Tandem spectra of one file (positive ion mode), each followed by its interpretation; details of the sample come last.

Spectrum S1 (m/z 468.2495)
(468.2479, 504)[precursor] (422.2996, 162) (343.1660, 225)[C19H23N2O4+] (325.1546, 233)[C19H21N2O3+]
(321.1818, 173)[C17H25N2O4+] (297.1617, 124)[C18H21N2O2+] (194.1049, 401)[C10H14N2O2+•] (168.1017, 350)[C9H14NO2+]
(156.0769, 835)[C6H10N3O2+] (126.0916, 124)[C7H12NO+] (120.0811, 284)[C8H10N+] (110.0717, 999)[C5H8N3+]
(109.1017, 155)[C8H13+] (108.0813, 121)[C7H10N+] (95.0859, 169)[C7H11+] (93.0704, 177)[C7H9+]
(81.0704, 129)[C6H9+] (55.0551, 125)[C4H7+]
-> Best ion formula, uncertain: C26H34N3O5+. (p = 0.77). Elutes at 3.8 min.

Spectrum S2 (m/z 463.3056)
(463.3085, 375)[precursor] (445.2965, 216)[C27H41O5+] (444.2923, 118) (427.2850, 189)[C27H39O4+]
(426.2806, 122) (353.2476, 113)[C24H33O2+] (336.2401, 121) (335.2364, 176)[C24H31O+]
(317.2264, 124)[C24H29+] (159.1170, 125)[C12H15+] (133.1015, 133)[C10H13+] (121.1015, 114)[C9H13+]
(109.1018, 156)[C8H13+] (107.0863, 123)[C8H11+] (95.0862, 142)[C7H11+] (92.0534, 260)
(81.0708, 145)[C6H9+] (75.0270, 999)
-> Best ion formula, uncertain: C27H43O6+. (p = 0.88). Elutes at 4.6 min.

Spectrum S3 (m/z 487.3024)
(469.2935, 999)[C27H42NaO5+] (451.2805, 583) (443.3140, 540)[C26H44NaO4+] (298.8849, 323)
(119.0858, 314)[C9H11+] (109.1020, 488)[C8H13+] (53.9089, 222)
-> C27H44NaO6+; most likely C27H44O6 as [M+Na]+. No structure assigned. Likely class: Steroids and steroid derivatives. (p = 0.87). Elutes at 5.3 min.
Candidates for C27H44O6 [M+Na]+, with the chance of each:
0.31 Ecdysone, CC(C(O)CCC(C)(C)O)C1CCC2(O)C3=CC(=O)C4CC(O)C(O)CC4(C)C3CCC12C
0.10 Ponasterone A, CC(C)CCC(O)C(C)(O)C1CCC2(O)C3=CC(=O)C4CC(O)C(O)CC4(C)C3CCC12C
0.59 other

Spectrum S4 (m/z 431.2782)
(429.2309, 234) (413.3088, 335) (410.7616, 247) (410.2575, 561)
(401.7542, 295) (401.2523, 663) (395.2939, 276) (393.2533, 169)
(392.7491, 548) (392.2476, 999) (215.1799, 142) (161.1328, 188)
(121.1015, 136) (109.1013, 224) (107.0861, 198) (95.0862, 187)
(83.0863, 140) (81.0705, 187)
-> Small ions: 161.1328 C12H17+, 121.1015 C9H13+, 109.1013 C8H13+, 107.0861 C8H11+, 95.0862 C7H11+, 83.0863 C6H11+, 81.0705 C6H9+. Formula: undetermined. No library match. Elutes at 5.4 min.

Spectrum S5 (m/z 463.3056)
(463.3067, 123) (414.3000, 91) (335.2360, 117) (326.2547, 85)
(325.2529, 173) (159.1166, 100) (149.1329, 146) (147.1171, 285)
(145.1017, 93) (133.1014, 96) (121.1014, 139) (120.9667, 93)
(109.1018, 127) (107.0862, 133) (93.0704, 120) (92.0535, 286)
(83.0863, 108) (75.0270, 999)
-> Best ion formula, uncertain: C27H43O6+. Elutes at 5.7 min.

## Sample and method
Organism or sample type: Rattus norvegicus
Instrument: Q Exactive
Sleep: ad libitum
Latitude and longitude as deposited: 42.06 N, 87.67 W
Method: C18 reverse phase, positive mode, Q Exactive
Treatment: control diet
Strain: Sprague Dawley
Time: time point 3
Extract: methanol-water methanol-water (1:1)
Material: feces
Project: ONR Primary - Stool and Plasma
Keywords: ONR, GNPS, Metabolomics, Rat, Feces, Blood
